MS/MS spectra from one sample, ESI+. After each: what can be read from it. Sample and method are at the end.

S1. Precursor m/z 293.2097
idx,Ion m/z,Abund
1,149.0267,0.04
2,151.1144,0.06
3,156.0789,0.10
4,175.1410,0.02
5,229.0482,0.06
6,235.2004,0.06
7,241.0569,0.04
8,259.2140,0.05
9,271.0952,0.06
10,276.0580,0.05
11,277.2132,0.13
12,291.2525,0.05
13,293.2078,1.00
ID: The ion is C16H30NaO3+. This ion alone may not settle the call. RT 6.2 min.

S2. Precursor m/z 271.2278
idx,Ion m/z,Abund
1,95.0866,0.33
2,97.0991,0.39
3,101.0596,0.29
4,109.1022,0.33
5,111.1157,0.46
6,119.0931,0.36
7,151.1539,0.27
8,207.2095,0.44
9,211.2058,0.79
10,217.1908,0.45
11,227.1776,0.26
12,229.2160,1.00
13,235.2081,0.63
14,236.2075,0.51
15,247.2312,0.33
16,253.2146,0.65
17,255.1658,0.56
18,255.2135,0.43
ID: Tentative composition C16H31O3+. RT 6.3 min.

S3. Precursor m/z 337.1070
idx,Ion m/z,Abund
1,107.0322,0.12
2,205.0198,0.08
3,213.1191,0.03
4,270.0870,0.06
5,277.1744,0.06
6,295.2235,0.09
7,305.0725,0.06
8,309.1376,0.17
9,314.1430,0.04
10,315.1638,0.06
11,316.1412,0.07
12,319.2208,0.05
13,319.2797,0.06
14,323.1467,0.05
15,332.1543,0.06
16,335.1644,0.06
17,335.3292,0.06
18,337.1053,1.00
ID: Tentative composition C18H18NaO5+. This ion alone may not settle the call. RT 6.2 min.

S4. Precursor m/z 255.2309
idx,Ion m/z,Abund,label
1,81.0697,0.22,C6H9+
2,95.0821,0.18,
3,109.0989,0.34,
4,123.1155,0.24,C9H15+
5,127.1159,0.21,
6,144.9951,0.14,
7,153.1347,0.19,
8,189.1640,0.21,C14H21+ loss of C2H10O2
9,191.1407,0.19,
10,191.1785,0.21,C14H23+ loss of C2H8O2
11,199.1700,0.13,C12H23O2+ loss of C4H8
12,205.0572,0.15,
13,209.1866,0.29,
14,210.1921,0.13,
15,215.9811,0.18,
16,219.2099,0.38,C16H27+ loss of 2 H2O
17,231.9922,0.14,
18,237.2217,1.00,C16H29O+ loss of H2O
ID: C16H31O2+; most likely C16H30O2 as [M+H]+. No structure assigned. (p = 0.89). RT 6.4 min.

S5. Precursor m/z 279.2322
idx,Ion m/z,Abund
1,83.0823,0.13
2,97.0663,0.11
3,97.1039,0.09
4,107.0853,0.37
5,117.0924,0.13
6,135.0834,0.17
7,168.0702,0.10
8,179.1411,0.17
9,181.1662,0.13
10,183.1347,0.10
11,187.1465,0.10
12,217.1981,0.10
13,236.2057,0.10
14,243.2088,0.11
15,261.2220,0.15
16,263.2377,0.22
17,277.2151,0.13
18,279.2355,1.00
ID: Mass differences fit H2O to 261.2220. By mass alone: 107.0853 C8H11+. Formula: undetermined. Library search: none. RT 6.2 min.

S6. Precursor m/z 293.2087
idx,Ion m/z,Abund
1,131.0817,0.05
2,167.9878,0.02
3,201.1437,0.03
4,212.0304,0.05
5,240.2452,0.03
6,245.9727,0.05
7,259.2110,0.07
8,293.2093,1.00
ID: The ion is C16H30NaO3+. This ion alone may not settle the call. RT 6.2 min.

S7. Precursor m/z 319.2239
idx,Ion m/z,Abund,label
1,107.0689,0.08,C4H11O3+
2,135.0790,0.07,
3,145.1000,0.05,C11H13+
4,277.2196,0.07,
5,278.0836,0.06,
6,281.1068,0.05,
7,285.2183,0.06,
8,301.2128,1.00,C18H30NaO2+ loss of H2O
9,302.2196,0.06,
10,302.2411,0.05,
11,303.2330,0.08,
12,317.1248,0.06,
ID: Tentative composition C18H32NaO3+. A better scan would help confirm this. (p = 0.85). RT 6.3 min.

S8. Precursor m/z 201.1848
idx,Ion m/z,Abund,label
1,85.1032,0.01,
2,87.0838,0.01,
3,89.0597,0.06,
4,90.0654,0.01,
5,91.0508,0.01,
6,96.9401,0.01,
7,98.1012,0.01,
8,101.0588,0.02,C5H9O2+
9,103.0754,0.10,C5H11O2+ loss of C7H14
10,104.0831,0.03,
11,107.0916,0.01,
12,111.0813,0.01,
13,117.0918,0.03,C6H13O2+ loss of C6H12
14,121.0996,0.01,
15,145.1224,0.02,C8H17O2+ loss of C4H8
16,177.9794,0.02,
17,181.1559,0.01,
18,201.1841,1.00,precursor
ID: C12H25O2+; most likely C12H24O2 as [M+H]+. No structure assigned. A better scan would help confirm this. (p = 0.92). RT 6.3 min.

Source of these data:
Source: Homo sapiens
MS platform: maXis
Preparation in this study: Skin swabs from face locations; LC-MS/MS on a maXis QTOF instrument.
Sample metadata: treatment: Colgate facial cleanser; material: facial skin swab; time: day 14, 88 hours after use
Title: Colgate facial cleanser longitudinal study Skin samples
Tags: Facial cleanser, skin, temporal
MassIVE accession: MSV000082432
